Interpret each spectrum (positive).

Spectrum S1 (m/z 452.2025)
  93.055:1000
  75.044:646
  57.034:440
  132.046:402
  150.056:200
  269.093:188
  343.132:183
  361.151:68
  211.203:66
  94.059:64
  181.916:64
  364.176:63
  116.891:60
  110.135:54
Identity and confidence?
Tentative composition C21H30N3O8+. This ion alone may not settle the call. RT = 171 s

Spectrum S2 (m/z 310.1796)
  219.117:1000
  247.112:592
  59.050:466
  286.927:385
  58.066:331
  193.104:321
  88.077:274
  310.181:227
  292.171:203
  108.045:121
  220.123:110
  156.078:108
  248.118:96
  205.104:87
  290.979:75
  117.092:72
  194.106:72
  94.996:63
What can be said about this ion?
Mass differences fit C3H9NO2 to 219.117. Main product ions: 247.112 C18H15O+, 219.117 C17H15+, 59.050 C3H7O+. Tentative composition C20H24NO2+. RT = 171 s

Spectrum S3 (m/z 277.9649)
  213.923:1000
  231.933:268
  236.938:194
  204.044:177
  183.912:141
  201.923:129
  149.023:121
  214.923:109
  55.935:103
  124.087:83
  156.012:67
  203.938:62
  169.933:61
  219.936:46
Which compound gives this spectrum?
Reads as inorganic or metal-containing ion. RT = 172 s

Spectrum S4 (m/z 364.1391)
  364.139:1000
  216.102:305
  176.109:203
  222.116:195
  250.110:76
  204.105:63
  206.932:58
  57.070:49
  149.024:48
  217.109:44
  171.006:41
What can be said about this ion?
Tentative composition C18H22NO7+. A better scan would help confirm this. RT = 173 s

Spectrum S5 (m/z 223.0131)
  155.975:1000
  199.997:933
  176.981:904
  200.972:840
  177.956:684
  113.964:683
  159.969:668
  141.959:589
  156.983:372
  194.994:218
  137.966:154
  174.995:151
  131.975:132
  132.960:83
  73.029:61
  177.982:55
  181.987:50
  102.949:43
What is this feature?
Reads as inorganic or metal-containing ion. RT = 174 s

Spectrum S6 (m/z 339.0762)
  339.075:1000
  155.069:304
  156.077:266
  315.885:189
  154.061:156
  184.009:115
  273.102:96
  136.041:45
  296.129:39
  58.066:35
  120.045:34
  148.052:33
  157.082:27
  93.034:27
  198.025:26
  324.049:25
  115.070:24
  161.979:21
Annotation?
Fragment formulas: 156.077 C6H10N3O2+, 154.061 C6H8N3O2+, 93.034 C6H5O+, 58.066 C3H8N+. Ion C13H15N4O5S+, likely [M+H]+ of C13H14N4O5S; structure open. RT = 174 s.
Structure candidates for C13H14N4O5S [M+H]+, most likely first: COc1cc(NS(=O)(=O)c2ccc(NC=O)cc2)nc(OC)n1 (48%) | COc1cc(OC)nc(NS(=O)(=O)c2ccc(NC=O)cc2)n1 (in silico) (5%) | something else (47%)

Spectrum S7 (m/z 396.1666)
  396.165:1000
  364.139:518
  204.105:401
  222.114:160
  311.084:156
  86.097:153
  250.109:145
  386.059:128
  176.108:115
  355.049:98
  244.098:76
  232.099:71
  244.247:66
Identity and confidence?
Mass differences fit C6H10O4 to 250.109. Formula: undetermined. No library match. RT = 176 s

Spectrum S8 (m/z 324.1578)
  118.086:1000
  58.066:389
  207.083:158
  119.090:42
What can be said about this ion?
Formula candidates: C20H22NO3+ 0.17. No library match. RT = 177 s

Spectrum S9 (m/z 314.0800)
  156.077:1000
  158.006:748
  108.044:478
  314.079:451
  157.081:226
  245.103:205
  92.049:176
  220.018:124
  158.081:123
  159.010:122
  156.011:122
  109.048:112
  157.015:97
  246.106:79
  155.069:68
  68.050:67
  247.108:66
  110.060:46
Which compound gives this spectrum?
Formula candidates: C12H16N3O5S+ 0.29. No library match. RT = 178 s

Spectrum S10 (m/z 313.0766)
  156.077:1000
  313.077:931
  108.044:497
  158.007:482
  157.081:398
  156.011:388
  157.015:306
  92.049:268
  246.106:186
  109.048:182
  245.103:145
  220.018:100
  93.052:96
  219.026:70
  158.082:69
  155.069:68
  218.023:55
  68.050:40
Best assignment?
Formula: undetermined. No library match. RT = 178 s

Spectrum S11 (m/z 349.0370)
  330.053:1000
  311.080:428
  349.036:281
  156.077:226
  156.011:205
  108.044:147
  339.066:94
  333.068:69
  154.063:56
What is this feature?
Fragments: 156.077 C6H10N3O2+, 156.011 C6H6NO2S+, 108.044 C6H6NO+. Tentative composition C12H14KN4O4S+. Some main peaks are unassigned, so the spectrum may be mixed. RT = 178 s

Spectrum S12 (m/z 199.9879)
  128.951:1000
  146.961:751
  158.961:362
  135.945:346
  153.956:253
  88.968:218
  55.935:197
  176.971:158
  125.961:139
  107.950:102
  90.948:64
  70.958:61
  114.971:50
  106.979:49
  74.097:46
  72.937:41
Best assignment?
Reads as inorganic or metal-containing ion. RT = 181 s

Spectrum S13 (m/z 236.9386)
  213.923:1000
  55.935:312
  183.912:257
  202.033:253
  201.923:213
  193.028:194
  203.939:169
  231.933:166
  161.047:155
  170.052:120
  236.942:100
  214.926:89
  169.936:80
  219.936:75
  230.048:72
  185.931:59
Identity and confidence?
Reads as inorganic or metal-containing ion. RT = 181 s

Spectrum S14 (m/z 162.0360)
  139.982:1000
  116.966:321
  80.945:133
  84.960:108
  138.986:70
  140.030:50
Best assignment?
Reads as inorganic or metal-containing ion. RT = 181 s

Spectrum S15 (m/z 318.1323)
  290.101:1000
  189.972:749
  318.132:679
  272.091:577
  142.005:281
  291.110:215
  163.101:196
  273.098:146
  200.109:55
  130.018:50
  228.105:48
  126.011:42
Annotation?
Mass differences fit C2H4 to 290.101, C2H6O to 272.091. Ion C17H20NO5+, likely [M+H]+ of C17H19NO5; structure open. A better scan would help confirm this. RT = 182 s

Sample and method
Instrument: Q Exactive
Preparation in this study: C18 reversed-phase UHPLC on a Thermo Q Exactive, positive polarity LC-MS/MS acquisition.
Sample: run type: standard; method: C18 RP-UHPLC, positive mode, Q Exactive
Dataset: ONR HumanStudy
Repository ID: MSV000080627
